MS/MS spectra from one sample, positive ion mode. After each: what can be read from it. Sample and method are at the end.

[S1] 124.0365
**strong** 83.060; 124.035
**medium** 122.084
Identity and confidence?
Best ion formula, uncertain: C4H7NNaO2+. A better scan would help confirm this. RT = 8.0 min

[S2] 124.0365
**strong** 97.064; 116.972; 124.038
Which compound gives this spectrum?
Best ion formula, uncertain: C4H7NNaO2+. A better scan would help confirm this. RT = 7.9 min

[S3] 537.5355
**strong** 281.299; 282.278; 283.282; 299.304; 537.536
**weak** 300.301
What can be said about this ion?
Tentatively N-[2-(hexadecanoylamino)ethyl]hexadecanamide, CCCCCCCCCCCCCCCC(=O)NCCNC(=O)CCCCCCCCCCCCCCC or a related isomer (C34H68N2O2, [M+H]+). A better scan would help confirm this. RT = 7.5 min.
Candidates for C34H68N2O2 [M+H]+, with the chance of each: N-[2-(hexadecanoylamino)ethyl]hexadecanamide, CCCCCCCCCCCCCCCC(=O)NCCNC(=O)CCCCCCCCCCCCCCC (63%); other (37%)
Annotated peaks: m/z 282.278 C18H36NO+; m/z 299.304 C18H39N2O+; m/z 537.536 C34H69N2O2+ (precursor)

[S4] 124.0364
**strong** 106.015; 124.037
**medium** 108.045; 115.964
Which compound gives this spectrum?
Best ion formula, uncertain: C4H7NNaO2+. A better scan would help confirm this. RT = 8.0 min

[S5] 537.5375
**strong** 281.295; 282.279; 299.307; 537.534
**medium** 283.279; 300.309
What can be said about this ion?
Tentatively N-[2-(hexadecanoylamino)ethyl]hexadecanamide, CCCCCCCCCCCCCCCC(=O)NCCNC(=O)CCCCCCCCCCCCCCC or a related isomer (C34H68N2O2, [M+H]+). Likely class: Fatty Acyls. RT = 7.6 min.
Candidates for C34H68N2O2 [M+H]+, with the chance of each: N-[2-(hexadecanoylamino)ethyl]hexadecanamide, CCCCCCCCCCCCCCCC(=O)NCCNC(=O)CCCCCCCCCCCCCCC (66%); other (34%)
Annotated peaks: m/z 281.295 C18H37N2+; m/z 282.279 C18H36NO+; m/z 299.307 C18H39N2O+; m/z 537.534 C34H69N2O2+ (precursor)

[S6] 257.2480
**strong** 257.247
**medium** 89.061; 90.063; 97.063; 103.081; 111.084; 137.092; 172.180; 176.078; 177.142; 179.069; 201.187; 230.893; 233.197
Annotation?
Best ion formula, uncertain: C16H33O2+. RT = 6.9 min

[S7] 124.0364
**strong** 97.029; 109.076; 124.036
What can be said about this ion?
Best ion formula, uncertain: C4H7NNaO2+. A better scan would help confirm this. RT = 7.9 min

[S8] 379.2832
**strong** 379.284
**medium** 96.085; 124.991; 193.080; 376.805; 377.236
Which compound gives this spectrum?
Best ion formula, uncertain: C23H39O4+. A better scan would help confirm this. RT = 6.5 min

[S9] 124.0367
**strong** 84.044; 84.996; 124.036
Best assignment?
Likely formula C4H7NO2 ([M+Na]+, ion C4H7NNaO2+). A better scan would help confirm this. RT = 7.7 min.
Annotated peaks: m/z 84.044 C4H6NO+ (loss of HNaO); m/z 124.036 C4H7NNaO2+ (precursor)

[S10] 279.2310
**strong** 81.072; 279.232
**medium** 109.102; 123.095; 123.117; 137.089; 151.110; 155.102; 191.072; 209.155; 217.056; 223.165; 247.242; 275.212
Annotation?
Best ion formula, uncertain: C18H31O2+. RT = 6.0 min

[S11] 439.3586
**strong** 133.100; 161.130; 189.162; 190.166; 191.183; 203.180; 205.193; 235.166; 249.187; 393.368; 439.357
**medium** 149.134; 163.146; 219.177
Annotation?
Ion formula C30H47O2+; adduct and structure open. A better scan would help confirm this. Some main peaks are unassigned, so the spectrum may be mixed. RT = 6.2 min

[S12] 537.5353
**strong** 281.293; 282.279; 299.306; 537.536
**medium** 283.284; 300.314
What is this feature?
Tentatively N-[2-(hexadecanoylamino)ethyl]hexadecanamide, CCCCCCCCCCCCCCCC(=O)NCCNC(=O)CCCCCCCCCCCCCCC or a related isomer (C34H68N2O2, [M+H]+). RT = 7.5 min.
Candidates for C34H68N2O2 [M+H]+, with the chance of each: N-[2-(hexadecanoylamino)ethyl]hexadecanamide, CCCCCCCCCCCCCCCC(=O)NCCNC(=O)CCCCCCCCCCCCCCC (66%); other (34%)
Annotated peaks: m/z 281.293 C18H37N2+; m/z 282.279 C18H36NO+; m/z 299.306 C18H39N2O+; m/z 537.536 C34H69N2O2+ (precursor)

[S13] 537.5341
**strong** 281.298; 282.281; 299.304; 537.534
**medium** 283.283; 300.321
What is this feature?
Best ion formula, uncertain: C34H69N2O2+. A better scan would help confirm this. RT = 7.6 min

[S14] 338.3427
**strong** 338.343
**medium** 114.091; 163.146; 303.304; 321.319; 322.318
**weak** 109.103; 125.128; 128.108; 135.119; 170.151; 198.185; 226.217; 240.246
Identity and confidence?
Ion formula C22H44NO+; adduct and structure open. RT = 7.8 min

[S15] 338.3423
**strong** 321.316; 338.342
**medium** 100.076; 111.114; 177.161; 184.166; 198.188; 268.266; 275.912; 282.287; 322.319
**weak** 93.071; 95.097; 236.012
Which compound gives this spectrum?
Probably FA 22:1 amide, C22H43NO, as [M+H]+. RT = 7.8 min

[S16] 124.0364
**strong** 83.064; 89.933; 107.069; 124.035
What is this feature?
Best ion formula, uncertain: C4H7NNaO2+. A better scan would help confirm this. RT = 7.9 min

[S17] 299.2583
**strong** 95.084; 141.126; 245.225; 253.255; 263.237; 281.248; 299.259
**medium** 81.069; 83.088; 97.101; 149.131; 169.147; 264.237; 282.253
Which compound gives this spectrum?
Ion formula C18H35O3+; adduct and structure open. RT = 5.7 min

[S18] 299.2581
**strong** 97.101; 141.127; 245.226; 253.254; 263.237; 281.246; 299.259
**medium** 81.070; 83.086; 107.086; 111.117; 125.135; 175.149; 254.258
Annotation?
Likely formula C18H34O3 ([M+H]+, ion C18H35O3+). RT = 5.6 min.
Candidates for C18H34O3 [M+H]+, with the chance of each: 10-Oxooctadecanoic acid, CCCCCCCCC(=O)CCCCCCCCC(=O)O (26%); FA 18:1+1O, CCCCCCCCC1OC1CCCCCCCC(=O)O (5%); other (69%)
Annotated peaks: m/z 81.070 C6H9+; m/z 83.086 C6H11+; m/z 97.101 C7H13+; m/z 107.086 C8H11+ (loss of C10H24O3); m/z 111.117 C8H15+ (loss of C10H20O3); m/z 141.127 C9H17O+ (loss of C9H18O2); m/z 245.226 C18H29+ (loss of 3 H2O); m/z 263.237 C18H31O+ (loss of 2 H2O); m/z 281.246 C18H33O2+ (loss of H2O); m/z 299.259 C18H35O3+ (precursor)

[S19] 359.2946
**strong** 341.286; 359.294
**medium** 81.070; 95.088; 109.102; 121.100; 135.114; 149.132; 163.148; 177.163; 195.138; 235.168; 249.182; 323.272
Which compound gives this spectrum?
Tentatively Lithocholic acid, CC(CCC(=O)O)C1CCC2C3CCC4CC(O)CCC4(C)C3CCC12C (C24H40O3, [M+H-H2O]+). RT = 5.2 min.
Candidates for C24H40O3 [M+H-H2O]+, with the chance of each: Lithocholic acid, CC(CCC(=O)O)C1CCC2C3CCC4CC(O)CCC4(C)C3CCC12C (51%); CC(CCC(=O)O)C1CCC2C3CCC4(O)CCCCC4(C)C3CCC12C (4%); CC(CCC(=O)O)C1CCC2C3CCC4CCCC(O)C4(C)C3CCC12C (4%); other (41%)
Annotated peaks: m/z 81.070 C6H9+; m/z 109.102 C8H13+; m/z 121.100 C9H13+; m/z 149.132 C11H17+; m/z 163.148 C12H19+ (loss of C12H20O2); m/z 177.163 C13H21+ (loss of C11H18O2); m/z 195.138 C12H19O2+ (loss of C12H20); m/z 235.168 C15H23O2+ (loss of C9H16); m/z 323.272 C24H35+ (loss of 2 H2O); m/z 359.294 C24H39O2+ (precursor)

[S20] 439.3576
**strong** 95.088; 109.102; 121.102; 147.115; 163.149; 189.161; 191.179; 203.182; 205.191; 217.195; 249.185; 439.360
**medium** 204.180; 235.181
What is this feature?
Best ion formula, uncertain: C30H47O2+. A better scan would help confirm this. Some main peaks are unassigned, so the spectrum may be mixed. RT = 6.2 min

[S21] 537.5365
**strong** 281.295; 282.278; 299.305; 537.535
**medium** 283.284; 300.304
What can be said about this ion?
Tentatively N-[2-(hexadecanoylamino)ethyl]hexadecanamide, CCCCCCCCCCCCCCCC(=O)NCCNC(=O)CCCCCCCCCCCCCCC or a related isomer (C34H68N2O2, [M+H]+). RT = 7.5 min.
Candidates for C34H68N2O2 [M+H]+, with the chance of each: N-[2-(hexadecanoylamino)ethyl]hexadecanamide, CCCCCCCCCCCCCCCC(=O)NCCNC(=O)CCCCCCCCCCCCCCC (66%); other (34%)
Annotated peaks: m/z 281.295 C18H37N2+; m/z 282.278 C18H36NO+; m/z 299.305 C18H39N2O+; m/z 537.535 C34H69N2O2+ (precursor)

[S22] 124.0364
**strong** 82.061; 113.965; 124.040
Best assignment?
Best ion formula, uncertain: C4H7NNaO2+. A better scan would help confirm this. RT = 7.2 min

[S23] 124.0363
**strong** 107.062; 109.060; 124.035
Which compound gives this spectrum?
Best ion formula, uncertain: C4H7NNaO2+. A better scan would help confirm this. RT = 7.9 min

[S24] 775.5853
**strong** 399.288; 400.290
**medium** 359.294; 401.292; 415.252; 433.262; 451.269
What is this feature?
Ion formula C48H80NaO6+; adduct and structure open. A better scan would help confirm this. RT = 5.2 min

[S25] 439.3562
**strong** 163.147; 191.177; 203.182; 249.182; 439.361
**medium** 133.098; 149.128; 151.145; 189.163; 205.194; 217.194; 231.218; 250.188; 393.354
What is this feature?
By mass alone: 149.128 C6H17N2O2+. RT = 6.2 min

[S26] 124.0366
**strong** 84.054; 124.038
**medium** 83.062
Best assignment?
Best ion formula, uncertain: C4H7NNaO2+. A better scan would help confirm this. RT = 8.0 min

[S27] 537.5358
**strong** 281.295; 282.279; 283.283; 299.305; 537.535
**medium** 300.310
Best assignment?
Tentatively N-[2-(hexadecanoylamino)ethyl]hexadecanamide, CCCCCCCCCCCCCCCC(=O)NCCNC(=O)CCCCCCCCCCCCCCC or a related isomer (C34H68N2O2, [M+H]+). RT = 7.5 min.
Candidates for C34H68N2O2 [M+H]+, with the chance of each: N-[2-(hexadecanoylamino)ethyl]hexadecanamide, CCCCCCCCCCCCCCCC(=O)NCCNC(=O)CCCCCCCCCCCCCCC (67%); other (33%)
Annotated peaks: m/z 281.295 C18H37N2+; m/z 282.279 C18H36NO+; m/z 299.305 C18H39N2O+; m/z 537.535 C34H69N2O2+ (precursor)

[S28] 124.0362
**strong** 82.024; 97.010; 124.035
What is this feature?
Best ion formula, uncertain: C4H7NNaO2+. A better scan would help confirm this. RT = 8.0 min

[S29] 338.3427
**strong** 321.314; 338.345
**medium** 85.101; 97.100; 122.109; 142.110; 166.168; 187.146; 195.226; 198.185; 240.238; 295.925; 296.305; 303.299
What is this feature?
Mass differences fit NH3 to 321.314. By mass alone: 97.100 C7H13+, 85.101 C6H13+. RT = 7.8 min
